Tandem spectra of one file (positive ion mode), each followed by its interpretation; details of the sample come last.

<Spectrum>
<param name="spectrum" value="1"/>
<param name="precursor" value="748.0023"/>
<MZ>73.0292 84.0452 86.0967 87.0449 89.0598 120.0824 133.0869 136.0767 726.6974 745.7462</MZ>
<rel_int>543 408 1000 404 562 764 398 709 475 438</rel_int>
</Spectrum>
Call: Low-mass fragments fit 120.0824 C8H10N+, 89.0598 C4H9O2+, 87.0449 C4H7O2+, 86.0967 C5H12N+, 84.0452 C4H6NO+, 73.0292 C3H5O2+. Possible markers: 120.0824 (phenylalanine immonium), 89.0598 (polyethylene glycol unit), 86.0967 (leucine or isoleucine immonium). The spectrum may be mixed. RT 5.9 min. Energy setting: 15.

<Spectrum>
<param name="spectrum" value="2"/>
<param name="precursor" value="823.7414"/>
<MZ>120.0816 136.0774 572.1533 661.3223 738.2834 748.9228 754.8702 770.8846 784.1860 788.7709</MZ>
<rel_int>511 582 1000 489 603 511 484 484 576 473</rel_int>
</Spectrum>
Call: Low-mass fragments fit 136.0774 C8H10NO+, 120.0816 C8H10N+. Possible markers: 136.0774 (tyrosine immonium), 120.0816 (phenylalanine immonium). The spectrum may be mixed. RT 6.1 min. Energy setting: 15.

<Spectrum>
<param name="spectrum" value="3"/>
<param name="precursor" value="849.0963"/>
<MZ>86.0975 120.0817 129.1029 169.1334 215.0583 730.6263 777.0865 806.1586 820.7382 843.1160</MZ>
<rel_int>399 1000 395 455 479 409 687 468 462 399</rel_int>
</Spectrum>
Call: Low-mass fragments fit 120.0817 C8H10N+, 86.0975 C5H12N+. Possible markers: 120.0817 (phenylalanine immonium), 86.0975 (leucine or isoleucine immonium). The spectrum may be mixed. RT 6.2 min. Energy setting: 15.

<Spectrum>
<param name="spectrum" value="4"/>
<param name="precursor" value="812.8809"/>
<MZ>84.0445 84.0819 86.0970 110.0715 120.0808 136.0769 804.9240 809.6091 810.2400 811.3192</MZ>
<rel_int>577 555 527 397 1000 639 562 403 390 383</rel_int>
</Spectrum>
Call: Low-mass fragments fit 86.0970 C5H12N+, 84.0819 C5H10N+. Possible markers: 86.0970 (leucine or isoleucine immonium), 84.0819 (lysine or pipecolate immonium). The spectrum may be mixed. RT 6.2 min. Energy setting: 15.

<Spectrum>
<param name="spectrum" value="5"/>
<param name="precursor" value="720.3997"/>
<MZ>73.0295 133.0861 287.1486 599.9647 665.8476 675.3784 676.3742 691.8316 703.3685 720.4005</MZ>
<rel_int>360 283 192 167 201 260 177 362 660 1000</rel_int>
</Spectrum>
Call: Losses from the precursor: CH3NO to 675.3784. Low-mass fragments fit 73.0295 C3H5O2+. RT 5.6 min. Energy setting: 15.

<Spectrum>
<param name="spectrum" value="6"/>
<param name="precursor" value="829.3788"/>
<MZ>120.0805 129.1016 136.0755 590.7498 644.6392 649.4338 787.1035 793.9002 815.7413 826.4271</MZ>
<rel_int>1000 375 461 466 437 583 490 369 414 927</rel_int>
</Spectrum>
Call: Unknown. The spectrum may be mixed. RT 6.1 min. Energy setting: 15.

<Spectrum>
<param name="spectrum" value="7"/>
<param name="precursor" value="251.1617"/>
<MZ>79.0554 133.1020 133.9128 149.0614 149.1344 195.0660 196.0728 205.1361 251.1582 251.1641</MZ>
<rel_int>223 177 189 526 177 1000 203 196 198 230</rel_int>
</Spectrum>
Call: Low-mass fragments fit 149.1344 C11H17+. RT 5.9 min. Energy setting: 15.

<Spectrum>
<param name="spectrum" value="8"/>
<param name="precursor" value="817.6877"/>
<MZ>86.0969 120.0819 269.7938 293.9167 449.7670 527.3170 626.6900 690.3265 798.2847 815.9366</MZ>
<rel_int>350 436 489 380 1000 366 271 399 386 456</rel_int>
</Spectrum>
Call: Low-mass fragments fit 120.0819 C8H10N+, 86.0969 C5H12N+. Possible markers: 120.0819 (phenylalanine immonium), 86.0969 (leucine or isoleucine immonium). The spectrum may be mixed. RT 6.2 min. Energy setting: 15.

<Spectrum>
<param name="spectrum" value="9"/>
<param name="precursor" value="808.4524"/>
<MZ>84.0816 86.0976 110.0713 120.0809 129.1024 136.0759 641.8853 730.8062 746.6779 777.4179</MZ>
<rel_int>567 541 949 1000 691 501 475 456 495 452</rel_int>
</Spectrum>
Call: Losses from the precursor: CH5N to 777.4179. Low-mass fragments fit 86.0976 C5H12N+, 84.0816 C5H10N+. Possible markers: 86.0976 (leucine or isoleucine immonium), 84.0816 (lysine or pipecolate immonium). The spectrum may be mixed. RT 6.1 min. Energy setting: 15.

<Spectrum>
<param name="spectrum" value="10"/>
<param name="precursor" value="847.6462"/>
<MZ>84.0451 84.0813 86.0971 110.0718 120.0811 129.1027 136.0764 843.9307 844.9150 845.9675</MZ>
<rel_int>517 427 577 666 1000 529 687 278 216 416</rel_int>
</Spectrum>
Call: Low-mass fragments fit 86.0971 C5H12N+, 84.0813 C5H10N+, 84.0451 C4H6NO+. Possible markers: 86.0971 (leucine or isoleucine immonium), 84.0813 (lysine or pipecolate immonium), 84.0451 (glutamate or glutamine fragment). The spectrum may be mixed. RT 6.1 min. Energy setting: 15.

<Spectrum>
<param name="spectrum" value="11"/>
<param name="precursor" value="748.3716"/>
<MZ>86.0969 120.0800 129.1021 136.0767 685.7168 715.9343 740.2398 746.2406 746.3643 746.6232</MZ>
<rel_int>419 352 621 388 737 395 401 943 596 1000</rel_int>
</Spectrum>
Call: Low-mass fragments fit 86.0969 C5H12N+. Possible markers: 86.0969 (leucine or isoleucine immonium). The spectrum may be mixed. RT 6.0 min. Energy setting: 15.

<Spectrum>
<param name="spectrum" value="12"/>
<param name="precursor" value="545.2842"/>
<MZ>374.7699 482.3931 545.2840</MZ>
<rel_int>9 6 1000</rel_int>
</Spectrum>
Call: Reads as multiply charged ion. Another ion of the same compound would help confirm this. Estimated probability 0.90. RT 5.8 min. Energy setting: 15.

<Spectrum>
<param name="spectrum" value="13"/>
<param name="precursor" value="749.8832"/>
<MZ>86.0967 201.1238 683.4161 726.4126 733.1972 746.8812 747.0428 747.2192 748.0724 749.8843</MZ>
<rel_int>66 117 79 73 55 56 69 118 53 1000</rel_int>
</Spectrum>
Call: Low-mass fragments fit 86.0967 C5H12N+. Possible markers: 86.0967 (leucine or isoleucine immonium). The spectrum may be mixed. RT 5.7 min. Energy setting: 15.

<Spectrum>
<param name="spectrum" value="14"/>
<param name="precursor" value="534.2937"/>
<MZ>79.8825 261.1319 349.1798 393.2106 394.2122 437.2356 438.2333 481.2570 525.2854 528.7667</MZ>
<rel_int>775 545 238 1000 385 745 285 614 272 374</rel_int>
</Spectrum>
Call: Reads as multiply charged ion. Another ion of the same compound would help confirm this. Estimated probability 0.90. RT 5.9 min. Energy setting: 15.

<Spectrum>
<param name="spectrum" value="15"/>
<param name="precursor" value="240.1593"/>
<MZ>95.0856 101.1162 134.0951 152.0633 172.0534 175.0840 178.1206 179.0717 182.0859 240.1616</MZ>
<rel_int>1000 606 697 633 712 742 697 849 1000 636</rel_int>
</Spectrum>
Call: Tentative composition C13H22NO3+. Much of the strong signal is not assigned to this ion. RT 5.9 min. Energy setting: 15.

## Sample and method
MS platform: Waters SYNAPT G2-S
